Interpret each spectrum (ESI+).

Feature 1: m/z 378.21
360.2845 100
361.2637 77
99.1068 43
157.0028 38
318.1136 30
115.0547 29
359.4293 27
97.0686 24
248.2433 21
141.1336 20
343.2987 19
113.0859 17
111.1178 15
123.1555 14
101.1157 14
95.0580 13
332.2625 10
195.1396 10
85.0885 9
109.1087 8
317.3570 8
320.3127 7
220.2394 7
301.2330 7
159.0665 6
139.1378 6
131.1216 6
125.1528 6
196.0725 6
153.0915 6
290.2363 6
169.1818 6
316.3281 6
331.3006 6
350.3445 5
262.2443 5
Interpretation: Small ions: 159.0665 C8H7N4+, 153.0915 C9H13O2+, 115.0547 C9H7+. Formula: undetermined. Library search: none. RT = 19.4 min

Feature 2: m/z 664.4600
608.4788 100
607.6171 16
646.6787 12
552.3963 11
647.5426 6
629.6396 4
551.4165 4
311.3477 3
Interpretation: Ion formula probably C42H64O4P+. The selected precursor is its M+1 isotope peak. RT = 23.9 min

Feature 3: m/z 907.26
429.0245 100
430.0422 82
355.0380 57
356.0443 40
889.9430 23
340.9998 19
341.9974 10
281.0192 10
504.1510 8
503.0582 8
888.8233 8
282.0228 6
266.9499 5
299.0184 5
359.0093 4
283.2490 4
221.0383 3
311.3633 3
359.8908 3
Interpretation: Likely siloxane background ion. A better scan would help confirm this. Confidence 0.93. RT = 24.2 min

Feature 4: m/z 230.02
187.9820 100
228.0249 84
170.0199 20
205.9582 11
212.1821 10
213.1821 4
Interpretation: Likely inorganic or metal-containing ion. A better scan would help confirm this. Confidence 0.78. RT = 29.4 min

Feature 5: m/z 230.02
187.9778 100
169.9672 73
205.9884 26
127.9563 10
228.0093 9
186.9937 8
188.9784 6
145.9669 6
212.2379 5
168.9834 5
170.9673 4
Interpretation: Likely inorganic or metal-containing ion. Confidence 0.80. RT = 30.2 min

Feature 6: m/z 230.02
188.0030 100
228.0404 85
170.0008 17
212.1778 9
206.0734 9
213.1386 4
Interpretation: Likely inorganic or metal-containing ion. A better scan would help confirm this. Confidence 0.78. RT = 30.8 min

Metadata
MS platform: LTQ Velos ETD
Method: LC-MS/MS lipidomics positive mode
Run type: blank
Title: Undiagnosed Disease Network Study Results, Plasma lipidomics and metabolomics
